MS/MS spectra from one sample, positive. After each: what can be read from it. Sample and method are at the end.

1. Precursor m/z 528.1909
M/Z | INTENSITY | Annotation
81.0697 | 2 | C6H9+
109.1010 | 2 | C8H13+
121.1008 | 2 | C9H13+
168.1018 | 2 | 
311.1996 | 3 | 
334.1093 | 6 | C18H13FN5O+
371.0311 | 2 | 
372.2198 | 2 | 
375.0627 | 2 | 
410.1630 | 3 | 
428.1725 | 2 | C27H23N3NaO+
430.1156 | 4 | 
435.1330 | 4 | 
439.0945 | 3 | 
454.1175 | 2 | C25H14FN7Na+
462.1094 | 2 | 
468.2758 | 5 | 
469.2743 | 2 | 
472.1263 | 3 | 
487.3062 | 2 | 
495.1581 | 4 | 
528.1910 | 100 | C29H24FN7NaO+ precursor
What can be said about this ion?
[M+Na]+ of C29H24FN7O; best candidate, uncertain: Adavivint, CC(C)CC(=O)Nc1cncc(-c2ccc3[nH]nc(-c4nc5c(-c6cccc(F)c6)cncc5[nH]4)c3c2)c1. RT = 359 s.
Chance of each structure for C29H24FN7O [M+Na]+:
  Adavivint, CC(C)CC(=O)Nc1cncc(-c2ccc3[nH]nc(-c4nc5c(-c6cccc(F)c6)cncc5[nH]4)c3c2)c1 0.57
  none of these 0.43

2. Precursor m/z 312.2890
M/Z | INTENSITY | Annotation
55.0545 | 8 | C4H7+
56.0497 | 10 | C3H6N+
57.0701 | 9 | C4H9+
67.0542 | 11 | C5H7+
69.0698 | 22 | C5H9+
79.0541 | 9 | C6H7+
81.0698 | 19 | C6H9+
83.0854 | 13 | C6H11+
86.0599 | 80 | C4H8NO+
91.0541 | 7 | C7H7+
93.0698 | 7 | C7H9+
95.0854 | 23 | C7H11+
97.1010 | 11 | C7H13+
105.0697 | 9 | C8H9+
109.1010 | 14 | C8H13+
119.0853 | 8 | C9H11+
133.1010 | 10 | C10H13+
147.1165 | 8 | C11H15+
264.2683 | 11 | C18H34N+
276.2679 | 9 | C19H34N+
294.2785 | 100 | C19H36NO+
295.2817 | 11 | 
Best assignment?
Tentatively the lipid SPB 19:2;O2 (C19H37NO2, [M+H]+). RT = 366 s

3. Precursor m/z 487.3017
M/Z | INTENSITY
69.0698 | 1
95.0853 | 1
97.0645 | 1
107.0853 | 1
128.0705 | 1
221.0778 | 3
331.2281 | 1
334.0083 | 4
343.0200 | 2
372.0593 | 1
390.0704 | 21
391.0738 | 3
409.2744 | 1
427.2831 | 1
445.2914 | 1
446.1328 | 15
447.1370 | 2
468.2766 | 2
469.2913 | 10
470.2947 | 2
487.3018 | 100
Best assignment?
Ion C27H44NaO6+, likely [M+Na]+ of C27H44O6; structure open. RT = 358 s

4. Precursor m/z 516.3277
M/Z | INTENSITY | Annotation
81.0697 | 4 | C6H9+
220.0940 | 100 | C10H15NNaO3+
221.0973 | 6 | 
319.2237 | 54 | C18H32NaO3+
320.2257 | 5 | 
350.0551 | 5 | 
420.0971 | 33 | 
476.1588 | 20 | 
516.3281 | 27 | C28H47NNaO6+ precursor
Which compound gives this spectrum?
Ion C28H47NNaO6+, likely [M+Na]+ of C28H47NO6; structure open. RT = 365 s

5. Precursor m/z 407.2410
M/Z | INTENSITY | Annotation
69.0699 | 10 | C5H9+
81.0698 | 10 | C6H9+
95.0854 | 12 | C7H11+
107.0854 | 10 | C8H11+
109.1010 | 15 | C8H13+
119.0854 | 10 | C9H11+
121.1012 | 9 | C9H13+
123.0439 | 12 | C7H7O2+
125.0959 | 8 | C8H13O+
133.1009 | 8 | C10H13+
145.1007 | 6 | C11H13+
147.1166 | 8 | C11H15+
154.0495 | 24 | 
187.1482 | 7 | C14H19+
189.1636 | 15 | C14H21+
210.1123 | 19 | 
221.1158 | 6 | 
311.1999 | 10 | C21H27O2+
329.2102 | 21 | C21H29O3+
347.2208 | 11 | C21H31O4+
389.2294 | 26 | 
407.2407 | 100 | C23H35O6+ precursor
Identity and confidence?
Ion C23H35O6+, likely [M+H]+ of C23H34O6; structure open. This scan alone may not settle the call. RT = 368 s

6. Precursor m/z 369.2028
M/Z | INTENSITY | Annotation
81.0698 | 3 | C6H9+
93.0697 | 2 | C7H9+
95.0853 | 4 | C7H11+
107.0854 | 5 | C8H11+
109.1010 | 3 | C8H13+
119.0852 | 3 | C9H11+
133.1010 | 3 | C10H13+
159.1166 | 2 | C12H15+
161.1322 | 3 | C12H17+
163.0361 | 5 | C7H8NaO3+
173.1321 | 3 | C13H17+
187.1478 | 3 | C14H19+
189.1635 | 3 | C14H21+
201.1635 | 2 | C15H21+
210.1122 | 3 | 
229.1559 | 11 | C14H22NaO+
249.1843 | 3 | C16H25O2+
287.1634 | 8 | C18H23O3+
307.2819 | 3 | 
315.2312 | 4 | 
333.2421 | 5 | 
369.2029 | 100 | C21H30NaO4+ precursor
What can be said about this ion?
Ion formula probably C21H30NaO4+. RT = 369 s

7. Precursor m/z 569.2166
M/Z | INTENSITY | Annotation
334.1091 | 4 | 
528.1907 | 100 | C29H24FN7NaO+
529.1936 | 17 | 
569.2167 | 11 | C31H27FN8NaO+ precursor
Identity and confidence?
Ion formula probably C31H27FN8NaO+. This ion alone may not settle the call. RT = 362 s

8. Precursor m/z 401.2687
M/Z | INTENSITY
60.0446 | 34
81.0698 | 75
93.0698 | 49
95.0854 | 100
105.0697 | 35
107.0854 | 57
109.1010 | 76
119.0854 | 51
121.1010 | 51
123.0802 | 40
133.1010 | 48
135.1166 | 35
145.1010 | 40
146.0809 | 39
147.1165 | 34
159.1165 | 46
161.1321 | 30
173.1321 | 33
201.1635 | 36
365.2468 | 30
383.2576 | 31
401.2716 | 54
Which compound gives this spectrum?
Neutral losses: H2O to 383.2576, 2 H2O to 365.2468. Small ions: 173.1321 C13H17+, 161.1321 C12H17+, 159.1165 C12H15+, 147.1165 C11H15+, 146.0809 C6H12NO3+, 145.1010 C11H13+, 135.1166 C10H15+, 133.1010 C10H13+, 123.0802 C8H11O+, 121.1010 C9H13+, 119.0854 C9H11+, 109.1010 C8H13+, 107.0854 C8H11+, 105.0697 C8H9+, 95.0854 C7H11+, 93.0698 C7H9+, 81.0698 C6H9+, 60.0446 C2H6NO+. RT = 368 s

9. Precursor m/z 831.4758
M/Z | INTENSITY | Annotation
84.0442 | 9 | C4H6NO+
105.0698 | 11 | C8H9+
135.0438 | 9 | C8H7O2+
152.0706 | 10 | C8H10NO2+
161.1322 | 18 | C12H17+
166.0858 | 17 | C9H12NO2+
170.0808 | 10 | C8H12NO3+
192.1019 | 10 | C11H14NO2+
210.1121 | 100 | C11H16NO3+
211.1477 | 9 | C16H19+
213.1632 | 15 | C16H21+
227.1789 | 19 | C17H23+
237.1635 | 14 | C18H21+
336.1949 | 19 | C22H26NO2+
354.2052 | 14 | C22H28NO3+
370.2369 | 87 | C23H32NO3+
371.2407 | 14 | 
380.2210 | 58 | C24H30NO3+
381.2238 | 10 | 
398.2316 | 88 | C24H32NO4+
399.2350 | 15 | 
419.1752 | 15 | C28H23N2O2+
Identity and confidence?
Ion formula probably C48H67N2O10+. RT = 358 s

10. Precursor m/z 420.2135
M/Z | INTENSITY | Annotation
81.0697 | 7 | C6H9+
95.0489 | 6 | C6H7O+
95.0855 | 6 | C7H11+
105.0696 | 5 | C8H9+
109.0646 | 5 | C7H9O+
109.1010 | 19 | C8H13+
119.0855 | 6 | C9H11+
121.1010 | 7 | C9H13+
123.0437 | 5 | C7H7O2+
133.1010 | 5 | C10H13+
145.1009 | 7 | C11H13+
147.1164 | 5 | C11H15+
155.0699 | 18 | C8H11O3+
159.1165 | 5 | C12H15+
187.1477 | 5 | C14H19+
201.1634 | 6 | C15H21+
210.0369 | 23 | 
282.1091 | 5 | C15H17NNaO3+
363.1107 | 11 | 
364.1148 | 6 | 
376.1866 | 5 | C22H27NNaO3+
420.2149 | 100 | C24H31NNaO4+ precursor
Best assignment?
Ion formula probably C24H31NNaO4+. Possibly formed in the source. RT = 358 s

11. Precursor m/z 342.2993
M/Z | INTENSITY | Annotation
60.0445 | 100 | C2H6NO+
67.0542 | 10 | C5H7+
81.0697 | 13 | C6H9+
88.0755 | 95 | C4H10NO+
95.0489 | 17 | C6H7O+
95.0853 | 14 | C7H11+
109.1010 | 17 | C8H13+
119.0853 | 12 | C9H11+
123.0438 | 17 | C7H7O2+
145.1008 | 9 | C11H13+
147.1165 | 10 | C11H15+
155.0699 | 13 | C8H11O3+
175.1114 | 10 | C12H15O+
187.1477 | 12 | C14H19+
189.1634 | 15 | 
278.0496 | 11 | 
280.2628 | 34 | C18H34NO+
293.1889 | 9 | 
298.2733 | 36 | C18H36NO2+
299.1974 | 76 | 
311.1998 | 10 | 
342.2993 | 54 | C20H40NO3+ precursor
What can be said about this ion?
Ion formula probably C20H40NO3+. This scan alone may not settle the call. RT = 368 s

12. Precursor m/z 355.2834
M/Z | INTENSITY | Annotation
67.0542 | 52 | C5H7+
69.0698 | 37 | C5H9+
81.0697 | 99 | C6H9+
83.0854 | 42 | C6H11+
93.0697 | 22 | C7H9+
95.0854 | 100 | C7H11+
97.1010 | 30 | C7H13+
107.0853 | 26 | C8H11+
109.1010 | 64 | C8H13+
119.0853 | 19 | C9H11+
121.1009 | 44 | C9H13+
123.1166 | 43 | C9H15+
133.1010 | 27 | C10H13+
135.1166 | 26 | C10H15+
147.1165 | 22 | C11H15+
149.1322 | 28 | C11H17+
161.1321 | 30 | C12H17+
163.1477 | 26 | C12H19+
175.1478 | 22 | C13H19+
245.2259 | 83 | C18H29+
263.2365 | 92 | C18H31O+
337.2728 | 58 | C21H37O3+
What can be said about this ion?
Ion C21H39O4+, likely [M+H]+ of C21H38O4; structure open. RT = 363 s

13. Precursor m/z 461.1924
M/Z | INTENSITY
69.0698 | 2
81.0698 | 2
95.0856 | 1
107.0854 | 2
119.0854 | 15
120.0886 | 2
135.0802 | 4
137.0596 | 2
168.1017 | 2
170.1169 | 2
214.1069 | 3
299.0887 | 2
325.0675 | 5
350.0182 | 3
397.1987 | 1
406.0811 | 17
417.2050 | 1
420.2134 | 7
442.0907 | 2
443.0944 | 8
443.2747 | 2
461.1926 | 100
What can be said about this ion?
Ion formula probably C26H30NaO6+. RT = 361 s

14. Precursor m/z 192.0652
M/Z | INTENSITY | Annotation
95.0854 | 5 | 
107.0853 | 5 | 
109.1010 | 8 | 
121.1010 | 6 | 
135.1166 | 8 | 
174.0546 | 80 | C10H8NO2+
175.0582 | 4 | 
192.0646 | 100 | C10H10NO3+ precursor
Which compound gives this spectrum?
Ion C10H10NO3+, likely [M+H]+ of C10H9NO3; structure open. This scan alone may not settle the call. RT = 369 s

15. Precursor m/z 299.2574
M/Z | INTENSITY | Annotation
55.0544 | 22 | C4H7+
57.0701 | 78 | C4H9+
67.0542 | 39 | C5H7+
69.0698 | 58 | C5H9+
71.0855 | 94 | C5H11+
81.0698 | 94 | C6H9+
83.0854 | 71 | C6H11+
85.1010 | 33 | C6H13+
95.0853 | 96 | C7H11+
97.1010 | 71 | C7H13+
107.0853 | 24 | C8H11+
109.1010 | 53 | C8H13+
111.1166 | 32 | C8H15+
123.1166 | 41 | C9H15+
133.1010 | 22 | C10H13+
137.1323 | 21 | C10H17+
141.1272 | 46 | C9H17O+
155.1427 | 49 | C10H19O+
245.2259 | 39 | C18H29+
263.2365 | 31 | C18H31O+
282.2785 | 100 | 
299.2581 | 29 | C18H35O3+ precursor
What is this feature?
Ion C18H35O3+, likely [M+H]+ of C18H34O3; structure open. RT = 370 s.
Chance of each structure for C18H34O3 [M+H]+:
  9-Oxooctadecanoic acid, CCCCCCCCCC(=O)CCCCCCCC(=O)O 0.46
  10-Oxooctadecanoic acid, CCCCCCCCC(=O)CCCCCCCCC(=O)O 0.05
  FA 18:1+1O, CCCCCCCCC1OC1CCCCCCCC(=O)O 0.04
  none of these 0.45

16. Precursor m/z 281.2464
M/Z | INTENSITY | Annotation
55.0544 | 32 | C4H7+
57.0701 | 35 | C4H9+
69.0698 | 88 | C5H9+
81.0698 | 66 | C6H9+
83.0854 | 81 | C6H11+
95.0853 | 69 | C7H11+
97.1010 | 74 | C7H13+
109.1010 | 45 | C8H13+
111.1166 | 35 | C8H15+
133.1008 | 30 | C10H13+
152.0340 | 27 | 
154.0495 | 56 | 
208.0966 | 30 | 
212.9714 | 67 | 
226.9506 | 100 | 
230.9819 | 35 | 
235.9874 | 32 | 
240.1224 | 37 | 
240.9664 | 69 | 
245.2258 | 41 | C18H29+
258.0912 | 34 | 
263.2364 | 35 | C18H31O+
Annotation?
Ion formula C18H33O2+; adduct and structure open. RT = 363 s

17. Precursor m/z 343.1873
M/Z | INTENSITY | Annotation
60.0445 | 69 | 
67.0542 | 8 | C5H7+
81.0697 | 11 | C6H9+
88.0755 | 63 | 
95.0490 | 22 | C6H7O+
95.0853 | 12 | C7H11+
109.1010 | 23 | C8H13+
119.0853 | 13 | C9H11+
123.0438 | 20 | C7H7O2+
145.1009 | 10 | C11H13+
147.1165 | 11 | C11H15+
155.0700 | 15 | C8H11O3+
175.1114 | 8 | C12H15O+
187.1478 | 13 | C14H19+
189.1634 | 17 | C14H21+
280.2629 | 18 | 
293.1891 | 10 | 
298.2733 | 19 | 
299.1974 | 100 | C18H28NaO2+
300.2007 | 9 | 
311.1999 | 12 | 
343.1871 | 58 | C19H28NaO4+ precursor
Identity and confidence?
Ion C19H28NaO4+, likely [M+Na]+ of C19H28O4; structure open. RT = 368 s

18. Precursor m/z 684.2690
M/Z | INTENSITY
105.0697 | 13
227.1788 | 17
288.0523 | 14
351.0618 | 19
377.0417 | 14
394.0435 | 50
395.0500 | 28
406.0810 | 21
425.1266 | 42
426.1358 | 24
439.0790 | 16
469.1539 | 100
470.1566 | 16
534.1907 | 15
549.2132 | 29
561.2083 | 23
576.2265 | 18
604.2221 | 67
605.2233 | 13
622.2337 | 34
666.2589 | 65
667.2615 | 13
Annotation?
Neutral losses: H2O to 666.2589. Small ions: 105.0697 C8H9+. RT = 365 s

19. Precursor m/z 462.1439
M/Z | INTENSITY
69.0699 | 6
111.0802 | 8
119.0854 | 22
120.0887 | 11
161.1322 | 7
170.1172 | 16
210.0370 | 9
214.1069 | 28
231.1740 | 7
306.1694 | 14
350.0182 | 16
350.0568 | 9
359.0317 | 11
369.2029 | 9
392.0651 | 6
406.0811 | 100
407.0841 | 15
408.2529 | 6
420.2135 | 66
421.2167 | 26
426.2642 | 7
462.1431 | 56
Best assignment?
Neutral losses: C4H8 to 406.0811. Small ions: 170.1172 C9H16NO2+, 161.1322 C12H17+, 119.0854 C9H11+, 111.0802 C7H11O+, 69.0699 C5H9+. RT = 359 s

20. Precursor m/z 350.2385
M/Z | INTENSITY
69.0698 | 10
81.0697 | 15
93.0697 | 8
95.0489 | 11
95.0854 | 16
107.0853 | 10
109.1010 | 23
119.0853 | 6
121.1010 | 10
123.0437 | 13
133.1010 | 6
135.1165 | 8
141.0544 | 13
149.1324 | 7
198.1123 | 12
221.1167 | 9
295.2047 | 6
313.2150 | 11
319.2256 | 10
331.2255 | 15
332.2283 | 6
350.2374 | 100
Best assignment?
Small ions: 149.1324 C11H17+, 141.0544 C7H9O3+, 135.1165 C10H15+, 133.1010 C10H13+, 123.0437 C7H7O2+, 121.1010 C9H13+, 119.0853 C9H11+, 109.1010 C8H13+, 107.0853 C8H11+, 95.0854 C7H11+, 95.0489 C6H7O+, 93.0697 C7H9+, 81.0697 C6H9+, 69.0698 C5H9+. RT = 367 s

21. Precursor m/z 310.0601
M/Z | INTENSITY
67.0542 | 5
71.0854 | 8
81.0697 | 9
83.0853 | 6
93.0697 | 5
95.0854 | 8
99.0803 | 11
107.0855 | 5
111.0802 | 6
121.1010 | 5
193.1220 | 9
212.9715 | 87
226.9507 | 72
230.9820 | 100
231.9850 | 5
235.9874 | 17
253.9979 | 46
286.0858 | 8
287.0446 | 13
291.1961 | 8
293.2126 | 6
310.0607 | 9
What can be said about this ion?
Likely inorganic or metal-containing ion. RT = 359 s

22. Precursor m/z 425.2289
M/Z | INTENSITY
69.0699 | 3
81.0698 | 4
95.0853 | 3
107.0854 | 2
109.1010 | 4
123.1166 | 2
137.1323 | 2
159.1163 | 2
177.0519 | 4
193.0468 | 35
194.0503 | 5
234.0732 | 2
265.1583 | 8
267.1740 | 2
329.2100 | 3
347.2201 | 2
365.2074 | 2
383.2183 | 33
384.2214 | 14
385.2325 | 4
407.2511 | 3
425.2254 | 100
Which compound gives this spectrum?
Neutral losses: C2H2O to 383.2183. Small ions: 159.1163 C12H15+, 137.1323 C10H17+, 123.1166 C9H15+, 109.1010 C8H13+, 107.0854 C8H11+, 95.0853 C7H11+, 81.0698 C6H9+, 69.0699 C5H9+. RT = 367 s

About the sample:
Source: Alternaria
Mass spectrometer: Q Exactive
Time: 3 weeks
Method: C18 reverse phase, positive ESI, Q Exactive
Material: fungal culture extract
Extract: ethyl acetate
Study: Chemical and Genetic Fungal Diversity
